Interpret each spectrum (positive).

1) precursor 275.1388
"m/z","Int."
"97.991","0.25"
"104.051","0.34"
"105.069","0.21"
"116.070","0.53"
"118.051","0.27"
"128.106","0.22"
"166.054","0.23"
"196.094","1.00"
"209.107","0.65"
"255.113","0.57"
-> Small ions: 116.070 C5H10NO2+. Formula candidates: C15H19N2O3+, score 0.15; C12H23N2O3S+, score 0.09. Elutes at 4.0 min.

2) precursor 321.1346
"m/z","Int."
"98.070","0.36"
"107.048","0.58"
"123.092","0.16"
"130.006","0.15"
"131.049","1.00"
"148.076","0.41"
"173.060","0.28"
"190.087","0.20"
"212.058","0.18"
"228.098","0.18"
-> Small ions: 123.092 C7H11N2+. Elutes at 4.0 min.

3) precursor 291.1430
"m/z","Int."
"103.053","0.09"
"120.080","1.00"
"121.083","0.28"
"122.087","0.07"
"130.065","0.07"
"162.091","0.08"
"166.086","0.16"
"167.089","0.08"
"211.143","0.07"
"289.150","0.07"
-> Ion formula probably C14H19N4O3+. Estimated probability 0.51. Elutes at 4.5 min.
Assigned peaks: 103.053: C8H7+ (C6H12N4O3 lost); 120.080: C8H10N+ (C6H9N3O3 lost); 130.065: C9H8N+ (C5H11N3O3 lost); 162.091: C10H12NO+ (C4H7N3O2 lost); 166.086: C9H12NO2+ (C5H7N3O lost)

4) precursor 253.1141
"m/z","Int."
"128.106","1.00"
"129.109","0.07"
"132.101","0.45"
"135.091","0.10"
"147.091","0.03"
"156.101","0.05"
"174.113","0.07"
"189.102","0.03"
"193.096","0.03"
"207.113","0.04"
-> Formula candidates: C12H17N2O4+, score 0.41. Elutes at 3.9 min.

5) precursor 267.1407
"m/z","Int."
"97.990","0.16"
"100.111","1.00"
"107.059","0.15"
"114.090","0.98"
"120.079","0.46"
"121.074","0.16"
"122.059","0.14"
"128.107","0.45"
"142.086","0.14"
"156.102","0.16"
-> Small ions: 100.111 C6H14N+. Elutes at 4.5 min.

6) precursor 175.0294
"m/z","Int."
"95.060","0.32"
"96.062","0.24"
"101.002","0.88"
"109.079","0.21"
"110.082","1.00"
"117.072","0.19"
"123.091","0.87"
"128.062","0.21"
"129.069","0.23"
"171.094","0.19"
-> No confident match or formula. Elutes at 1.7 min.

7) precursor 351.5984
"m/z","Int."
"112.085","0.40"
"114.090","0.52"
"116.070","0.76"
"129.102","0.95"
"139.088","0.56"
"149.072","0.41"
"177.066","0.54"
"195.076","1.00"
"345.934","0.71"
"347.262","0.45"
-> Small ions: 116.070 C5H10NO2+. Elutes at 4.9 min.

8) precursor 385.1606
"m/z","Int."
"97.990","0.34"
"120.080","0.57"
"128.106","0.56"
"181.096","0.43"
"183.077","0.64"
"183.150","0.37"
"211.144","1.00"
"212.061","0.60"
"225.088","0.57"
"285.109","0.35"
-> Not annotated. Elutes at 3.9 min.

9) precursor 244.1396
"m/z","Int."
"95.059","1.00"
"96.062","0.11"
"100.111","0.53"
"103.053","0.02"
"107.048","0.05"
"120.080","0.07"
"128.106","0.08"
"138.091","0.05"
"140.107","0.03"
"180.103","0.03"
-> Small ions: 100.111 C6H14N+. Elutes at 4.5 min.

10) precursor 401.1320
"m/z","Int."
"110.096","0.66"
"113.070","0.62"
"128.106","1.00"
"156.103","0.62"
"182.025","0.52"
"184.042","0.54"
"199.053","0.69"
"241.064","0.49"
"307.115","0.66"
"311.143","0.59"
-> Not annotated. Elutes at 4.0 min.

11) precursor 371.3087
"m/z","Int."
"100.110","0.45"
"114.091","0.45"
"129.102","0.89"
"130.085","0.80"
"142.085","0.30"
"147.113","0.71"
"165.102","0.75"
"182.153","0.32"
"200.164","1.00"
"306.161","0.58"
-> Small ions: 100.110 C6H14N+. Elutes at 4.8 min.

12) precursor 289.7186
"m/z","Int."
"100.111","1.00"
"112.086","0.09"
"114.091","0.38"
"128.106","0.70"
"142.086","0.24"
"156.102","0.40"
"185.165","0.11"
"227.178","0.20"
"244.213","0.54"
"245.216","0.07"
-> Unknown. Elutes at 4.9 min.

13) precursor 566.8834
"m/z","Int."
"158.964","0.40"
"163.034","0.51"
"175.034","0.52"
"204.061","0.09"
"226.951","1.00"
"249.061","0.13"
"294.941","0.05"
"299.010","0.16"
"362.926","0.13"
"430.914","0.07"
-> Reads as inorganic or metal-containing ion. A better scan would help confirm this. Estimated probability 0.65. Elutes at 1.6 min.

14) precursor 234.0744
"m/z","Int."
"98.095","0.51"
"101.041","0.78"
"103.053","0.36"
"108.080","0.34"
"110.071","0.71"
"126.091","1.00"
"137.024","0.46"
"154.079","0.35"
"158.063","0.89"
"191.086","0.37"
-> Ion formula probably C12H12NO4+. Some main peaks are unassigned, so the spectrum may be mixed. Elutes at 4.9 min.

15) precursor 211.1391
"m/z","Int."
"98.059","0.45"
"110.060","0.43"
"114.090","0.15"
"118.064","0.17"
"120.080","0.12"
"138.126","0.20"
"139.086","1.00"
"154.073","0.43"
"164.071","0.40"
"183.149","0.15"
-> Unassigned. Elutes at 4.2 min.

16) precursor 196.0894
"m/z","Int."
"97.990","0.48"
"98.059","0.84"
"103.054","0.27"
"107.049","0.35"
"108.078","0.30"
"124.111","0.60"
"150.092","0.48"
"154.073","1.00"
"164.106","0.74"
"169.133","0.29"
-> No confident match or formula. Elutes at 3.9 min.

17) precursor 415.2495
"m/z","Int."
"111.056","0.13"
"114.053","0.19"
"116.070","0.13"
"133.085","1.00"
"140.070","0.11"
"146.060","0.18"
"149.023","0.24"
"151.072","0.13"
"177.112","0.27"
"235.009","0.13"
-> Ion formula probably C18H39O10+. Another ion of the same compound would help confirm this. Estimated probability 0.59. Elutes at 4.4 min.
Assigned peaks: 133.085: C6H13O3+; 149.023: C8H5O3+; 177.112: C8H17O4+

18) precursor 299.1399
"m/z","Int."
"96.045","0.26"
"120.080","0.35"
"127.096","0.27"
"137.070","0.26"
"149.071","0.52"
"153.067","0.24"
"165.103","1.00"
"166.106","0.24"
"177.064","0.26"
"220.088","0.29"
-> Not annotated. Elutes at 4.1 min.

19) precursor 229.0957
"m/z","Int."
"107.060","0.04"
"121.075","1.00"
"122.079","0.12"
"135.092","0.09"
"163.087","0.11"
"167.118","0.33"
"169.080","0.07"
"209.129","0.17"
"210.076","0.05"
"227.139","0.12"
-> Ion formula probably C13H13N2O2+. Estimated probability 0.63. Elutes at 1.7 min.
Assigned peaks: 107.060: C6H7N2+ (C7H6O2 lost); 121.075: C7H9N2+ (C6H4O2 lost); 163.087: C9H11N2O+ (C4H2O lost)

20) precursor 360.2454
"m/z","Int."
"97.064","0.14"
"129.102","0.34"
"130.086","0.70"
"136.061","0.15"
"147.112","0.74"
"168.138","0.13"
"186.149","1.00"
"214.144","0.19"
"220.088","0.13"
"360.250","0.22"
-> Formula candidates: C17H34N3O5+, score 0.10. Elutes at 4.1 min.

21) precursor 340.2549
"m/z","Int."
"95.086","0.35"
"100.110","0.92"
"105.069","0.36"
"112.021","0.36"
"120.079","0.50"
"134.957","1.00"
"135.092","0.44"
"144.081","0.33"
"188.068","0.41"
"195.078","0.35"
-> Small ions: 100.110 C6H14N+, 95.086 C7H11+. Elutes at 4.8 min.

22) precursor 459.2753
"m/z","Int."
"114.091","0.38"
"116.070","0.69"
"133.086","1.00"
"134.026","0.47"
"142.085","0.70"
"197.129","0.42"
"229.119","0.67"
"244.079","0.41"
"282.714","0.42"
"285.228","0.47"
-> Small ions: 116.070 C5H10NO2+. Elutes at 4.7 min.

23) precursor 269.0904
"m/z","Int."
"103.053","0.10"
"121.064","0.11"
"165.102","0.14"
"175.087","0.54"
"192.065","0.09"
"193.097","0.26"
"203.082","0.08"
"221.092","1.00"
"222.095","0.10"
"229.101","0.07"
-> Formula candidates: C15H13N2O3+, score 0.65. Assuming C15H13N2O3+: fragments: 203.082 C11H11N2O2+, 192.065 C10H10NO3+, 121.064 C8H9O+, 103.053 C8H7+. Elutes at 4.2 min.

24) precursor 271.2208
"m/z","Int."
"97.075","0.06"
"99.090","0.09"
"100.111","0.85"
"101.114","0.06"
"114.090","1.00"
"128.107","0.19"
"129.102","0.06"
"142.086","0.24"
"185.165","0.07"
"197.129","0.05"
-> Small ions: 100.111 C6H14N+, 99.090 C5H11N2+. Elutes at 4.7 min.

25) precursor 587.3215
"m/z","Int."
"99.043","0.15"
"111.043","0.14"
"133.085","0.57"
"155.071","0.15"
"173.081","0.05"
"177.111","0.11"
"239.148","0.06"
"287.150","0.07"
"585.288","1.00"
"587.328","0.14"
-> Ion formula probably C26H51O14+. Estimated probability 0.65. Elutes at 4.9 min.
Ranked candidates for C26H50O14 [M+H]+: OCCOCCOCCOCCOCCOC1COC2C(OCCOCCOCCOCCOCCO)COC12 (in silico) 0.08; O=C(CCCCC(=O)OCCOCCOCCOCCOCCO)OCCOCCOCCOCCOCCO (in silico) 0.05; other 0.87
Assigned peaks: 99.043: C5H7O2+; 111.043: C6H7O2+; 133.085: C6H13O3+; 155.071: C8H11O3+; 173.081: C8H13O4+; 177.111: C8H17O4+; 239.148: C10H23O6+; 287.150: C14H23O6+; 587.328: C26H51O14+ precursor

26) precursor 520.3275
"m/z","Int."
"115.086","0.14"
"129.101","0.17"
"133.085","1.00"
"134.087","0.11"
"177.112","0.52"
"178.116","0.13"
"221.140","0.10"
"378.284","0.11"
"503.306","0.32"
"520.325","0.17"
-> [M+NH4]+ of C22H46O12, probably undecaethylene glycol, OCCOCCOCCOCCOCCOCCOCCOCCOCCOCCOCCO. Likely class: Organooxygen compounds. Estimated probability 0.83. Elutes at 4.8 min.
Ranked candidates for C22H46O12 [M+NH4]+: undecaethylene glycol, OCCOCCOCCOCCOCCOCCOCCOCCOCCOCCOCCO 0.83; other 0.17
Assigned peaks: 133.085: C6H13O3+ from *CCOCCOCCO; 177.112: C8H17O4+ from *CCOCCOCCOCCO; 378.284: C19H40NO6+ (C3H10O6 lost); 503.306: C22H47O12+ (NH3 lost); 520.325: C22H50NO12+ precursor

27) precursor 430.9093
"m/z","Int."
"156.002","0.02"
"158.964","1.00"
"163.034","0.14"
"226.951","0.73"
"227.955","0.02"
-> Likely salt cluster ion: C6O6F9Na4+. Estimated probability 0.95. Elutes at 1.5 min.

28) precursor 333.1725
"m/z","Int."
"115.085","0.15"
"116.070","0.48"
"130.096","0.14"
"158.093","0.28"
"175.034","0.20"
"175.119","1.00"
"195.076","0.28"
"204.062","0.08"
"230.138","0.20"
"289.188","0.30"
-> Losses from the precursor: C8H13NO5 to 130.096. Small ions: 116.070 C5H10NO2+, 115.085 C5H11N2O+. Elutes at 1.8 min.

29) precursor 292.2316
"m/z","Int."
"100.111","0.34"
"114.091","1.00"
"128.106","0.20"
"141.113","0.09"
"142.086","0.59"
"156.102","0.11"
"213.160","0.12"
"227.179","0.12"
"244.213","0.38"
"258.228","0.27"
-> Small ions: 100.111 C6H14N+. Elutes at 5.0 min.

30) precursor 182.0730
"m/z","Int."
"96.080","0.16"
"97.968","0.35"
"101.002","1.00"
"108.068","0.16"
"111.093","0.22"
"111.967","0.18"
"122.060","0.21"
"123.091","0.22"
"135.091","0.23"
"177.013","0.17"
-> Unknown. Elutes at 1.9 min.

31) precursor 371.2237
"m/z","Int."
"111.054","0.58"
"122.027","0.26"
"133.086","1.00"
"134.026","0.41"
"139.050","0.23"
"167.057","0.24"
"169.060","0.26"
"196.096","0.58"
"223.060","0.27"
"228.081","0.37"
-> No confident match or formula. Elutes at 4.2 min.

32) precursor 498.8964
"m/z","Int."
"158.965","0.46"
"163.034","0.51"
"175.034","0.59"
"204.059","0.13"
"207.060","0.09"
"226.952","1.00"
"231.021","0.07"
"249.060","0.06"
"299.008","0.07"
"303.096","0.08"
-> Reads as inorganic or metal-containing ion. A better scan would help confirm this. Estimated probability 0.73. Elutes at 1.6 min.

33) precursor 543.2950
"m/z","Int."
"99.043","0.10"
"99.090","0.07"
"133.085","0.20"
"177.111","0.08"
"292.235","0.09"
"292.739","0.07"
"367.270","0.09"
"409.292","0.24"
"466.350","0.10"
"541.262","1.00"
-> Ion formula probably C24H47O13+. A better scan would help confirm this. Some main peaks are unassigned, so the spectrum may be mixed. Elutes at 4.8 min.

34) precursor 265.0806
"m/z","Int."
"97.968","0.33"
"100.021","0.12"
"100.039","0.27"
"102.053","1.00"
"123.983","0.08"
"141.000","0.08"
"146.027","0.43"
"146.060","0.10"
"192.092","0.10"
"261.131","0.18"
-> Small ions: 102.053 C4H8NO2+. Elutes at 1.7 min.

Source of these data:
Sample origin: Photorhabdus or Xenorhabdus
MS platform: impact
Preparation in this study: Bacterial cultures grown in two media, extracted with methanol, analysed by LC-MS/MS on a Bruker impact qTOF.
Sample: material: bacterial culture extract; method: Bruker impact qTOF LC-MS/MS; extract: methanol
Dataset: PhotoXeno Thai screen
Tags: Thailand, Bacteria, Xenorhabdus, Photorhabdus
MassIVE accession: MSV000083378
